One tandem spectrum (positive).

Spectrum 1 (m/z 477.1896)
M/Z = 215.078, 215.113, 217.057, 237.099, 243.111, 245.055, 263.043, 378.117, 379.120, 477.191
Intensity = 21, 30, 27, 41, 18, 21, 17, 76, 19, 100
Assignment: No formula scored well. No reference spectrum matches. Observed at 2.4 min.

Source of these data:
Source: Photobacterium galatheae
MS platform: impact HD
This injection: strain: DSM 100496; medium: DSMZ medium 535; setting: growth temperature 28 C; extract: water
Dataset: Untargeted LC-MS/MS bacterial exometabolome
